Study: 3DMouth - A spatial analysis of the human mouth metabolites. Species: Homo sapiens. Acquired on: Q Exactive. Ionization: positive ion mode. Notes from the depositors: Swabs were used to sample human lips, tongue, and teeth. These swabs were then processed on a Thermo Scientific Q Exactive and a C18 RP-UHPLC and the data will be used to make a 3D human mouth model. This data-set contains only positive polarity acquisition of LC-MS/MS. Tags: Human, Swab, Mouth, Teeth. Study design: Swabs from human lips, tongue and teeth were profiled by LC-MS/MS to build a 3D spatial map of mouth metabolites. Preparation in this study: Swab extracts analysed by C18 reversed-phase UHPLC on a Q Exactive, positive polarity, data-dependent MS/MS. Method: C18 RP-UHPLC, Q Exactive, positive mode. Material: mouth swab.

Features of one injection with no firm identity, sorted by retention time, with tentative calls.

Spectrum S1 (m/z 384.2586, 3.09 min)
87.0446 <0.20> (C4H7O2+), 89.0602 <1.00> (C4H9O2+), 103.0757 <0.41> (C5H11O2+), 131.0702 <0.05> (C6H11O3+), 133.0860 <0.69>, 147.1015 <0.12> (C7H15O3+), 149.0709 <0.05>, 177.1121 <0.19> (C8H17O4+), 193.0967 <0.06>, 219.0765 <0.07>, 221.1377 <0.05> (C10H21O5+), 237.0865 <0.05>, 257.1014 <0.05>, 327.2017 <0.08> (C14H31O8+ (C3H7N lost))
Best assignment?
C17H38NO8+; most likely C17H34O8 as [M+NH4]+. No structure assigned. Likely class: Organooxygen compounds.
Structure candidates for C17H34O8 [M+NH4]+, most likely first: C=C(C)OCCOCCOCCOCCOCCOCCOCCO, p=0.20; CC1(C)OCCOCCOCCOCCOCCOCCOCCO1 (in silico), p=0.15; other, p=0.65

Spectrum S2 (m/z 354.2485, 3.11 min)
85.0653 <0.16> (C5H9O+), 87.0446 <0.32> (C4H7O2+), 89.0602 <0.19> (C4H9O2+), 103.0757 <1.00> (C5H11O2+), 104.0790 <0.07>, 117.0913 <0.04>, 129.0911 <0.25> (C7H13O2+), 133.0860 <0.12>, 147.1015 <0.33> (C7H15O3+), 173.1172 <0.10> (C9H17O3+), 354.2482 <0.12> (C16H36NO7+ precursor)
What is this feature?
C16H36NO7+; most likely C16H32O7 as [M+NH4]+. No structure assigned.

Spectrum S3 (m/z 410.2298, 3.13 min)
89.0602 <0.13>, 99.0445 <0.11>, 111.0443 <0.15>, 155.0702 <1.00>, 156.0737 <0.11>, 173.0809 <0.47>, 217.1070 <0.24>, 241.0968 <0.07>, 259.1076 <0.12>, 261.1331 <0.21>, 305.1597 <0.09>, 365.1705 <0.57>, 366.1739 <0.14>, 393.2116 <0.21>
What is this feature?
Mass differences fit C2H7N to 365.1705. Fragments with one fitting formula: 89.0602 C4H9O2+. Formula candidates: C20H32N3O6+ 0.10.
